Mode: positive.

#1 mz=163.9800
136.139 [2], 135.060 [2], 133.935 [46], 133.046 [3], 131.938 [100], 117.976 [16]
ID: Reads as inorganic or metal-containing ion. This scan alone may not settle the call. (p = 0.78). RT 15.9 min.

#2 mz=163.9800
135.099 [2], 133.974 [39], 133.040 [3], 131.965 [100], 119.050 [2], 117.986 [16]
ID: Reads as inorganic or metal-containing ion. This scan alone may not settle the call. (p = 0.78). RT 15.7 min.

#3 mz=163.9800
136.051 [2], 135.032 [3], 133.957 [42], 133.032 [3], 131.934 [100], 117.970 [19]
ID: Reads as inorganic or metal-containing ion. (p = 0.65). RT 15.9 min.

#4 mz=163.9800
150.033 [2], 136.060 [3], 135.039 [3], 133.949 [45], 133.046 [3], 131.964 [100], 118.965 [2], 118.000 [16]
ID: Reads as inorganic or metal-containing ion. This scan alone may not settle the call. (p = 0.78). RT 15.8 min.

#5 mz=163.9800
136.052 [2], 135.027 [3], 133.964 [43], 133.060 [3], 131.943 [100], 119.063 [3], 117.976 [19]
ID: Reads as inorganic or metal-containing ion. This scan alone may not settle the call. (p = 0.78). RT 15.8 min.

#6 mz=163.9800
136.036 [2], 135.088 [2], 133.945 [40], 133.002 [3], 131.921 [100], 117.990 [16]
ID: Reads as inorganic or metal-containing ion. This scan alone may not settle the call. (p = 0.78). RT 15.8 min.

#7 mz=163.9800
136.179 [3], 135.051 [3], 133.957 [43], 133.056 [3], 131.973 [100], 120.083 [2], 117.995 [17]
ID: Reads as inorganic or metal-containing ion. This scan alone may not settle the call. (p = 0.78). RT 15.9 min.

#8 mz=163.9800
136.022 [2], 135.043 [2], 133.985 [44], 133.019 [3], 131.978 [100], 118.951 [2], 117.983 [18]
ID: Reads as inorganic or metal-containing ion. This scan alone may not settle the call. (p = 0.78). RT 15.8 min.

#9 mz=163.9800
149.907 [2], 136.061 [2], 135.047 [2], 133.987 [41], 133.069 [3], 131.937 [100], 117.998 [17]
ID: Reads as inorganic or metal-containing ion. This scan alone may not settle the call. (p = 0.78). RT 15.8 min.

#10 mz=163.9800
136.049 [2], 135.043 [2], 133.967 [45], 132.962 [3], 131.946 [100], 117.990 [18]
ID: Likely iron adduct ion: FeC6H6NO+. This scan alone may not settle the call. (p = 0.89). RT 16.0 min.

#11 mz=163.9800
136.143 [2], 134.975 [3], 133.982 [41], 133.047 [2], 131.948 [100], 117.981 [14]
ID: Likely iron adduct ion: FeC6H6NO+. (p = 0.90). RT 16.0 min.

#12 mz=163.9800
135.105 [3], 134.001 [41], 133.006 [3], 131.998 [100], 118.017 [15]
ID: Reads as inorganic or metal-containing ion. This scan alone may not settle the call. (p = 0.78). RT 15.9 min.

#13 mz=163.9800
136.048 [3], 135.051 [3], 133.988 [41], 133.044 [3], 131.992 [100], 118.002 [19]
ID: Reads as inorganic or metal-containing ion. This scan alone may not settle the call. (p = 0.78). RT 15.8 min.

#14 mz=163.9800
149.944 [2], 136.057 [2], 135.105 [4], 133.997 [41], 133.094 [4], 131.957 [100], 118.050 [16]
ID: Likely chromium adduct ion: CrC5H6NO2+. This scan alone may not settle the call. (p = 0.69). RT 15.7 min.

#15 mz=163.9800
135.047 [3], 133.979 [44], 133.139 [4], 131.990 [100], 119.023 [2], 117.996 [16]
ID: Reads as inorganic or metal-containing ion. This scan alone may not settle the call. (p = 0.78). RT 15.9 min.

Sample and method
Sample origin: Homo sapiens
Acquired on: LTQ Orbitrap Velos (Thermo Scientific)
Material: maternal plasma
Dataset: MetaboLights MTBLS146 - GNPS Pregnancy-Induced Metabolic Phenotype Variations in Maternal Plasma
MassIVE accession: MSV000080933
